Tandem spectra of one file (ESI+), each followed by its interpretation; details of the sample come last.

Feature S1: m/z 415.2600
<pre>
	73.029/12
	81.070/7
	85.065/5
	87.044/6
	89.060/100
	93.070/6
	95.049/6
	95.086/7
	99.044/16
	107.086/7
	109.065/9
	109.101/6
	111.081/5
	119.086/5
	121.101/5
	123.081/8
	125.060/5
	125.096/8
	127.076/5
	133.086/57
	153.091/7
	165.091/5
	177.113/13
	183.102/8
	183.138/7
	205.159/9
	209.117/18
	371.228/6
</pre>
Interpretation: Formula candidates: C22H40O5P+ (score 0.35, explains 97%). Fragments with one fitting formula: 121.101 C9H13+, 119.086 C9H11+, 109.101 C8H13+, 107.086 C8H11+, 95.086 C7H11+, 93.070 C7H9+, 89.060 C4H9O2+, 87.044 C4H7O2+, 81.070 C6H9+, 73.029 C3H5O2+. Eluted at 157 s.

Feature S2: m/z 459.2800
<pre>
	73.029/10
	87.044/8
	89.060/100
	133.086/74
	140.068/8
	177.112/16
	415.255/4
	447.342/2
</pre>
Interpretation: [M+H]+ of C20H42O11, probably decaethylene glycol, OCCOCCOCCOCCOCCOCCOCCOCCOCCOCCO. (p = 0.78). Eluted at 60 s.
Chance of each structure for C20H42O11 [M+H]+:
decaethylene glycol, OCCOCCOCCOCCOCCOCCOCCOCCOCCOCCO, p=0.78
not listed, p=0.22
Fragment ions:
73.029 C3H5O2+
87.044 C4H7O2+
89.060 C4H9O2+
177.112 C8H17O4+

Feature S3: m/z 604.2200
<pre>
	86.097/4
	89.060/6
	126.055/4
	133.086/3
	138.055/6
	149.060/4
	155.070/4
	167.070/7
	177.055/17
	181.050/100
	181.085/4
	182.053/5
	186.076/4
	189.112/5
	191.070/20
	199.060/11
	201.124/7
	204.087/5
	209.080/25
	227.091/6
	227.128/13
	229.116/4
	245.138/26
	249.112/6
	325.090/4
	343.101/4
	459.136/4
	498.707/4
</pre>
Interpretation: [M+NH4]+ of C26H34O15; a weak lead is COc1cc(C(=O)OCC2OC(OC(CO)C(O)c3cc(OC)c(O)c(OC)c3)C(O)C(O)C2O)cc(OC)c1O or something close to it. (p = 0.50). Eluted at 112 s.
Chance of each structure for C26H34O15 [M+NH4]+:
COc1cc(C(=O)OCC2OC(OC(CO)C(O)c3cc(OC)c(O)c(OC)c3)C(O)C(O)C2O)cc(OC)c1O, p=0.34
COc1cc(C(=O)OCC2OC(Oc3c(OC)cc(C(O)C(O)CO)cc3OC)C(O)C(O)C2O)cc(OC)c1O (in silico), p=0.04
not listed, p=0.62
Fragment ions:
89.060 C4H9O2+
167.070 C9H11O3+
177.055 C10H9O3+
181.050 C9H9O4+
189.112 C9H17O4+
191.070 C11H11O3+
199.060 C9H11O5+
204.087 C8H14NO5+
209.080 C11H13O4+
227.091 C11H15O5+
227.128 C12H19O4+
245.138 C12H21O5+
249.112 C14H17O4+
325.090 C15H17O8+

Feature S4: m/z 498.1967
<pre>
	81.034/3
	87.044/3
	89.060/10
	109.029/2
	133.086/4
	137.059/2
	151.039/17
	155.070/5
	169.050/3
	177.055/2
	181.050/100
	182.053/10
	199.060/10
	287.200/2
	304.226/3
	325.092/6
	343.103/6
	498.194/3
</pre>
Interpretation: [M+NH4]+ of C23H28O11; a weak lead is COc1cc(C(=O)OCC2OC(OCCc3ccc(O)cc3)C(O)C(O)C2O)cc(OC)c1O or something close to it. Likely class: Tannins. (p = 0.50). Eluted at 131 s.
Chance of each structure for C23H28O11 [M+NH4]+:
COc1cc(C(=O)OCC2OC(Oc3cc(C)c(O)cc3C)C(O)C(O)C2O)cc(OC)c1O, p=0.07
COc1cc(C(=O)OCC2OC(OCCc3ccc(O)cc3)C(O)C(O)C2O)cc(OC)c1O, p=0.03
not listed, p=0.90
Fragment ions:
89.060 C4H9O2+
151.039 C8H7O3+
155.070 C8H11O3+
181.050 C9H9O4+
199.060 C9H11O5+
325.092 C15H17O8+
343.103 C15H19O9+
498.194 C23H32NO11+ (precursor)

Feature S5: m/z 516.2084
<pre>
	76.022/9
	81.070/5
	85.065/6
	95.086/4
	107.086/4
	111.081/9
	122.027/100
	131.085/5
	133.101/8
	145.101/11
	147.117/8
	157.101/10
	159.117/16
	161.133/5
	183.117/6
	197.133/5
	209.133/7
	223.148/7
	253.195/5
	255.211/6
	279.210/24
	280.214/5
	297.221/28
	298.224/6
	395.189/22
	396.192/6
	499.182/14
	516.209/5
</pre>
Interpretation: Likely formula C24H37NO7S2 ([M+H]+, ion C24H38NO7S2+). (p = 0.71). Eluted at 142 s.
Chance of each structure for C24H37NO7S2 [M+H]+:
CC(=O)C1C(SCC(N)C(=O)O)CC2C3CC=C4CC(OS(=O)(=O)O)CCC4(C)C3CCC21C (in silico), p=0.15
not listed, p=0.85
Fragment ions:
76.022 C2H6NS+
81.070 C6H9+
85.065 C5H9O+
95.086 C7H11+
107.086 C8H11+
111.081 C7H11O+
122.027 C3H8NO2S+
131.085 C10H11+
145.101 C11H13+
147.117 C11H15+
157.101 C12H13+
159.117 C12H15+
161.133 C12H17+
183.117 C14H15+
197.133 C15H17+
209.133 C16H17+
223.148 C17H19+
253.195 C19H25+
255.211 C19H27+
279.210 C21H27+
297.221 C21H29O+
395.189 C21H31O5S+
499.182 C24H35O7S2+ (NH3 lost)
516.209 C24H38NO7S2+ (precursor)

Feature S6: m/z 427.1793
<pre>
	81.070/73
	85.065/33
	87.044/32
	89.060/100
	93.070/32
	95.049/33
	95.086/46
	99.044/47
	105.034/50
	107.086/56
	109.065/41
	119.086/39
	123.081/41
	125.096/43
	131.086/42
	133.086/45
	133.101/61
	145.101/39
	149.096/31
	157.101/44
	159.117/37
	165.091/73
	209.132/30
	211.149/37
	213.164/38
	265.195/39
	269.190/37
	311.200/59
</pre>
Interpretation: Formula candidates: C21H31O7S+ (score 0.09, explains 95%). Fragments with one fitting formula: 159.117 C12H15+, 157.101 C12H13+, 145.101 C11H13+, 131.086 C10H11+, 119.086 C9H11+, 107.086 C8H11+, 95.086 C7H11+, 93.070 C7H9+, 89.060 C4H9O2+, 87.044 C4H7O2+, 81.070 C6H9+. Eluted at 147 s.

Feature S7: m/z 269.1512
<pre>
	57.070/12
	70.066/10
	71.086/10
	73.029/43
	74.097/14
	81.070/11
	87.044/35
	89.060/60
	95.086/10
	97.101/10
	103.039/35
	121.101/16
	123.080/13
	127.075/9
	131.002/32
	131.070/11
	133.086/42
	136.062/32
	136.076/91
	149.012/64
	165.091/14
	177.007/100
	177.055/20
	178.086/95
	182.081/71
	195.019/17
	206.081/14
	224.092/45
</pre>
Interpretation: Ion formula probably C13H21N2O4+. A better scan would help confirm this. (p = 0.71). Eluted at 79 s.
Fragment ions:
57.070 C4H9+
70.066 C4H8N+
71.086 C5H11+
73.029 C3H5O2+
74.097 C4H12N+
81.070 C6H9+
87.044 C4H7O2+
89.060 C4H9O2+
95.086 C7H11+
97.101 C7H13+
103.039 C4H7O3+
121.101 C9H13+
123.080 C8H11O+
127.075 C7H11O2+
131.070 C6H11O3+
136.062 C7H8N2O+•
136.076 C8H10NO+
165.091 C10H13O2+
177.055 C10H9O3+ (C3H12N2O lost)
178.086 C10H12NO2+ (C3H9NO2 lost)
182.081 C9H12NO3+ (C4H9NO lost)
206.081 C11H12NO3+ (C2H9NO lost)
224.092 C11H14NO4+ (C2H7N lost)

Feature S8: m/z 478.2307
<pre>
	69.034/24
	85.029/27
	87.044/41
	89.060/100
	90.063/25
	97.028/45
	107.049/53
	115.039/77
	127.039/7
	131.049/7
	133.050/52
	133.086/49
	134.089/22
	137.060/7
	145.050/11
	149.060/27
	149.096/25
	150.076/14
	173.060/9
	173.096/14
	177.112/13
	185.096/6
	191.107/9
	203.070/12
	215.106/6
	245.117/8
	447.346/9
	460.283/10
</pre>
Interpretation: [M+NH4]+ of C21H32O11; a weak lead is CC(CCc1ccc(O)cc1)OC1OC(COC2OCC(O)(CO)C2O)C(O)C(O)C1O or something close to it. (p = 0.60). Eluted at 115 s.
Chance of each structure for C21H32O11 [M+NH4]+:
CC(CCc1ccc(O)cc1)OC1OC(COC2OCC(O)(CO)C2O)C(O)C(O)C1O, p=0.60
CC(CCc1ccc(O)cc1)OC1OC(COC2OC(CO)C(O)C2O)C(O)C(O)C1O, p=0.06
CC(CCc1ccc(O)cc1)OC1OC(COC2OCC(O)C(O)C2O)C(O)C(O)C1O, p=0.03
not listed, p=0.31
Fragment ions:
69.034 C4H5O+
85.029 C4H5O2+
87.044 C4H7O2+
89.060 C4H9O2+
97.028 C5H5O2+
107.049 C7H7O+
115.039 C5H7O3+
127.039 C6H7O3+
131.049 C9H7O+
133.050 C5H9O4+
137.060 C8H9O2+
145.050 C6H9O4+
149.060 C9H9O2+
149.096 C10H13O+
150.076 C5H12NO4+
173.060 C11H9O2+
173.096 C12H13O+
177.112 C8H17O4+
185.096 C13H13O+
191.107 C12H15O2+
203.070 C12H11O3+
215.106 C14H15O2+
245.117 C15H17O3+

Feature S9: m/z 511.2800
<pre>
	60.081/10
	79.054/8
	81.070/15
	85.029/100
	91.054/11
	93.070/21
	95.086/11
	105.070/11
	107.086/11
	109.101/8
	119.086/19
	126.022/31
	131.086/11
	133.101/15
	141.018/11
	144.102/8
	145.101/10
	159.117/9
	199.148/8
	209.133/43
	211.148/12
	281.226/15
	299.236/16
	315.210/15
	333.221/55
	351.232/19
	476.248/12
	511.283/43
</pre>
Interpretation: Formula candidates: C29H39N2O6+ (score 0.18, explains 96%). Fragments with one fitting formula: 159.117 C12H15+, 145.101 C11H13+, 131.086 C10H11+, 119.086 C9H11+, 109.101 C8H13+, 107.086 C8H11+, 105.070 C8H9+, 95.086 C7H11+, 93.070 C7H9+, 91.054 C7H7+, 85.029 C4H5O2+, 81.070 C6H9+, 79.054 C6H7+, 60.081 C3H10N+. Eluted at 161 s.

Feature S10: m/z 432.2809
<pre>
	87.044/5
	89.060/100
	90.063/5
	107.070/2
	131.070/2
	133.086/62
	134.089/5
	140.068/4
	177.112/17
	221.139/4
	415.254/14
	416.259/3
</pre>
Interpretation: [M+NH4]+ of C18H38O10, probably Nonaethylene glycol, OCCOCCOCCOCCOCCOCCOCCOCCOCCO. (p = 0.88). Eluted at 46 s.
Chance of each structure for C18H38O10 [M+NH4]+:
Nonaethylene glycol, OCCOCCOCCOCCOCCOCCOCCOCCOCCO, p=0.88
not listed, p=0.12
Fragment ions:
87.044 C4H7O2+
89.060 C4H9O2+
177.112 C8H17O4+
415.254 C18H39O10+ (NH3 lost)

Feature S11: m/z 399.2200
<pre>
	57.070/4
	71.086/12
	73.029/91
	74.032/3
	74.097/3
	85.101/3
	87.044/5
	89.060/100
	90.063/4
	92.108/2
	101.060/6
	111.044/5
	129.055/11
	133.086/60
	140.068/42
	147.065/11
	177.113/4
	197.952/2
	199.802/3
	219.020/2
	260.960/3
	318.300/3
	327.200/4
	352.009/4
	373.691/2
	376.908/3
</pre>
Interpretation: Likely formula C17H34O10 ([M+H]+, ion C17H35O10+). A better scan would help confirm this. (p = 0.81). Eluted at 78 s.
Chance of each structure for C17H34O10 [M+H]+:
O=COCCOCCOCCOCCOCCOCCOCCOCCO (in silico), p=0.12
O=C(O)CCOCCOCCOCCOCCOCCOCCOCCO, p=0.11
not listed, p=0.77
Fragment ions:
57.070 C4H9+
71.086 C5H11+
73.029 C3H5O2+
87.044 C4H7O2+
89.060 C4H9O2+
101.060 C5H9O2+
111.044 C6H7O2+
129.055 C6H9O3+
147.065 C6H11O4+
177.113 C8H17O4+

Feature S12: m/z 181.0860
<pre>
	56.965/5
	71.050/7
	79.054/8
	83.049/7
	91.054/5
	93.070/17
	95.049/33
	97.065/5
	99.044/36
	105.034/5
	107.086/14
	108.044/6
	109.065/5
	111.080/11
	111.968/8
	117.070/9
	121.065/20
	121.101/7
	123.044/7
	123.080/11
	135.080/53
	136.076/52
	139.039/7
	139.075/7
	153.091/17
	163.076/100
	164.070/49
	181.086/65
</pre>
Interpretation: Ion formula C10H13O3+; adduct and structure open. A better scan would help confirm this. (p = 0.98). Eluted at 106 s.
Fragment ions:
71.050 C4H7O+
79.054 C6H7+
83.049 C5H7O+ (C5H6O2 lost)
91.054 C7H7+ (C3H6O3 lost)
93.070 C7H9+ (C3H4O3 lost)
95.049 C6H7O+ (C4H6O2 lost)
97.065 C6H9O+ (C4H4O2 lost)
99.044 C5H7O2+ (C5H6O lost)
105.034 C7H5O+ (C3H8O2 lost)
107.086 C8H11+ (C2H2O3 lost)
109.065 C7H9O+ (C3H4O2 lost)
111.080 C7H11O+ (C3H2O2 lost)
117.070 C9H9+ (CH2O2 + H2O lost)
121.065 C8H9O+ (C2H4O2 lost)
123.044 C7H7O2+ (C3H6O lost)
123.080 C8H11O+ (C2H2O2 lost)
135.080 C9H11O+ (CH2O2 lost)
139.039 C7H7O3+ (C3H6 lost)
139.075 C8H11O2+ (C2H2O lost)
153.091 C9H13O2+ (CO lost)
163.076 C10H11O2+ (H2O lost)
181.086 C10H13O3+ (precursor)

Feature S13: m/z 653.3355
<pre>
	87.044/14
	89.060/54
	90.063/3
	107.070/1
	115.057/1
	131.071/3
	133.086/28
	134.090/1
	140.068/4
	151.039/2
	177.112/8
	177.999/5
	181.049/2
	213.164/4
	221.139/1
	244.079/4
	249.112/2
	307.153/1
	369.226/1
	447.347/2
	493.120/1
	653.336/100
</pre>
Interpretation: Likely formula C28H54O15 ([M+Na]+, ion C28H54NaO15+). Another ion of the same compound would help confirm this. (p = 0.90). Eluted at 127 s.
Fragment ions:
87.044 C4H7O2+
89.060 C4H9O2+
131.071 C6H11O3+
177.112 C8H17O4+
213.164 C16H21+
653.336 C28H54NaO15+ (precursor)

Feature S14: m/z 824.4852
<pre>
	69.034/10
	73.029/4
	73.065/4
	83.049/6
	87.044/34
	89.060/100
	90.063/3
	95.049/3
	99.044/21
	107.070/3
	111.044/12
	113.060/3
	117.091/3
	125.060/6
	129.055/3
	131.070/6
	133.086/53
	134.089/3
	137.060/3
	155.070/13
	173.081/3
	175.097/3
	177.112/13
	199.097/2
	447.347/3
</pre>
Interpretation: Ion formula probably C36H74NO19+. (p = 0.59). Eluted at 136 s.
Chance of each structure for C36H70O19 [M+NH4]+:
OCCOCCOCCOCCOCCOCCOCCOCCOC1COC2C(OCCOCCOCCOCCOCCOCCOCCO)COC12 (in silico), p=0.09
OCCOCCOCCOCCOCCOCCOCCOCCOCCOC1COC2C(OCCOCCOCCOCCOCCOCCO)COC12 (in silico), p=0.03
not listed, p=0.88
Fragment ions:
69.034 C4H5O+
73.029 C3H5O2+
83.049 C5H7O+
87.044 C4H7O2+
89.060 C4H9O2+
99.044 C5H7O2+
111.044 C6H7O2+
125.060 C7H9O2+
131.070 C6H11O3+
155.070 C8H11O3+
177.112 C8H17O4+

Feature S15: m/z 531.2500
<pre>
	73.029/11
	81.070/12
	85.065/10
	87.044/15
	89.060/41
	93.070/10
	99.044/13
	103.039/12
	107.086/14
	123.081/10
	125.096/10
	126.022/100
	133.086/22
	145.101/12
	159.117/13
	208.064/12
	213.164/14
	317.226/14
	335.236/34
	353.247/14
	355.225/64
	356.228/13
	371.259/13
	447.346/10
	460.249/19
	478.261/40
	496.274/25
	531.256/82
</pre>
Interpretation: Fragments with one fitting formula: 159.117 C12H15+, 145.101 C11H13+, 107.086 C8H11+, 103.039 C4H7O3+, 93.070 C7H9+, 89.060 C4H9O2+, 87.044 C4H7O2+, 81.070 C6H9+, 73.029 C3H5O2+. Eluted at 155 s.

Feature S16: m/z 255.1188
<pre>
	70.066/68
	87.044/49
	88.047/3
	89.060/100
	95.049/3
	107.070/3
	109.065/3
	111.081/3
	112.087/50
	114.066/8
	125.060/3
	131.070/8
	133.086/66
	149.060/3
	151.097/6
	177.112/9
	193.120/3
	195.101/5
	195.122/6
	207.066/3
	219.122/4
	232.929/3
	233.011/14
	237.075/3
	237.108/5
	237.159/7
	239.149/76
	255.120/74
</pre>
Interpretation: Fragments with one fitting formula: 89.060 C4H9O2+, 87.044 C4H7O2+. Eluted at 97 s.

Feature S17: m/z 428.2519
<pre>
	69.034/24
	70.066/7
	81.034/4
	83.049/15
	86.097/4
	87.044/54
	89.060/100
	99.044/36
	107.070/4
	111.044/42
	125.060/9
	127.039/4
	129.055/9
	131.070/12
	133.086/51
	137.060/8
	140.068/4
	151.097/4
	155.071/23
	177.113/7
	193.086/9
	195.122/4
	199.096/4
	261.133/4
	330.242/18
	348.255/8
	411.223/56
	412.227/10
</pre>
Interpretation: Likely formula C18H34O10 ([M+NH4]+, ion C18H38NO10+). (p = 0.87). Eluted at 108 s.
Chance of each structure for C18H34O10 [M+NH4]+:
OCCOCCOCCOC1COC2C(OCCOCCOCCO)COC12 (in silico), p=0.15
not listed, p=0.85
Fragment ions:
69.034 C4H5O+
81.034 C5H5O+
83.049 C5H7O+
87.044 C4H7O2+
89.060 C4H9O2+
99.044 C5H7O2+
107.070 C4H11O3+
111.044 C6H7O2+
125.060 C7H9O2+
129.055 C6H9O3+
131.070 C6H11O3+
137.060 C8H9O2+
155.071 C8H11O3+
177.113 C8H17O4+
193.086 C11H13O3+
195.122 C8H19O5+
199.096 C10H15O4+
411.223 C18H35O10+ (NH3 lost)

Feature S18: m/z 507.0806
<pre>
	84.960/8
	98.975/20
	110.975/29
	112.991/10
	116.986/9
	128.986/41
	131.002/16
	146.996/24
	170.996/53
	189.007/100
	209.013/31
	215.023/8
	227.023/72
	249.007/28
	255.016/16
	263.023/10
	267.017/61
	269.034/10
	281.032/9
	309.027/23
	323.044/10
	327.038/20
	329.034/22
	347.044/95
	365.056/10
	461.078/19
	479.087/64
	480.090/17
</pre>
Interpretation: Reads as metal adduct ion. (p = 0.75). Eluted at 91 s.

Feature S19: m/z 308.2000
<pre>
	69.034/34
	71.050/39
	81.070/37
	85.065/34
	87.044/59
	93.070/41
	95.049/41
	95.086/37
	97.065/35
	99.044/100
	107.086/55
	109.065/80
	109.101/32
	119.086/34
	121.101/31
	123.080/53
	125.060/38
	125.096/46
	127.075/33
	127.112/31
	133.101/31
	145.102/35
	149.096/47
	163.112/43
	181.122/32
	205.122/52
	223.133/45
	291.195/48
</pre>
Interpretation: Fragments with one fitting formula: 145.102 C11H13+, 121.101 C9H13+, 119.086 C9H11+, 109.101 C8H13+, 107.086 C8H11+, 95.086 C7H11+, 93.070 C7H9+, 87.044 C4H7O2+, 81.070 C6H9+. Eluted at 135 s.

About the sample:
Organism: Homo sapiens
MS platform: Q Exactive
Method: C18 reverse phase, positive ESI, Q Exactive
Material: feces
Time: day 6
Extract: ethanol-water (9:1)
Keywords: SEED, untargeted metabolomics, fecal
Accession: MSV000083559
